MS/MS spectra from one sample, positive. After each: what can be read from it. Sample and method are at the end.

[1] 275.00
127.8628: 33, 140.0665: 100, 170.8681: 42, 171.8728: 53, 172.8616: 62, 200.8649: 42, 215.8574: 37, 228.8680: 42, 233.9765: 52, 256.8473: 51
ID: Reads as inorganic or metal-containing ion. A better scan would help confirm this. RT = 1189 s

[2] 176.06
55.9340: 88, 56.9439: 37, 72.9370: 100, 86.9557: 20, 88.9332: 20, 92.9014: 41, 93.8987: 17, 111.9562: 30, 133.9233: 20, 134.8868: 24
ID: Reads as inorganic or metal-containing ion. RT = 1189 s

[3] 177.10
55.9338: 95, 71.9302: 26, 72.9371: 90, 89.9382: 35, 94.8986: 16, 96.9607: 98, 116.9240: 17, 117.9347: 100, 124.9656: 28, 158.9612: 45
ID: Reads as inorganic or metal-containing ion. RT = 1193 s

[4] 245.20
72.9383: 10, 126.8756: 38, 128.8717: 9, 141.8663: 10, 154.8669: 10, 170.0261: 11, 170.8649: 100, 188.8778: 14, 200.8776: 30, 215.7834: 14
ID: Reads as inorganic or metal-containing ion. RT = 1196 s

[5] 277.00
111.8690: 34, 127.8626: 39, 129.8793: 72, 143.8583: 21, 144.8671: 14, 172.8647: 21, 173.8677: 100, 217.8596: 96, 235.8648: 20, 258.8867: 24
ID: Reads as inorganic or metal-containing ion. RT = 1198 s

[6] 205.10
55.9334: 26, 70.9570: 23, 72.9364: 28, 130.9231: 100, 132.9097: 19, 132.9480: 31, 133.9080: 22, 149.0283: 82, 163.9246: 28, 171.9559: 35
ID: Reads as inorganic or metal-containing ion. A better scan would help confirm this. RT = 1193 s

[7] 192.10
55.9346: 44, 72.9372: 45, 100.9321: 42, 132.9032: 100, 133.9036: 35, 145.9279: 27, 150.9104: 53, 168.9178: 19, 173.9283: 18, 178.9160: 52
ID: Reads as inorganic or metal-containing ion. RT = 1200 s

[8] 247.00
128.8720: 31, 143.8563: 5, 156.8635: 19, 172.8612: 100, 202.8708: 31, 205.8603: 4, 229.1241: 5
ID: Reads as inorganic or metal-containing ion. RT = 1196 s

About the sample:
Species: Mus musculus
Instrument: ABI Sciex 5600 TripleTOF
Preparation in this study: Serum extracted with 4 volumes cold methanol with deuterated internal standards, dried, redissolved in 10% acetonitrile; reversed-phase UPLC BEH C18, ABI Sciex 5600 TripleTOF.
Treatment: none (chow diet)
Genotype: Ahr knockout (Ahr-/-)
Material: serum
This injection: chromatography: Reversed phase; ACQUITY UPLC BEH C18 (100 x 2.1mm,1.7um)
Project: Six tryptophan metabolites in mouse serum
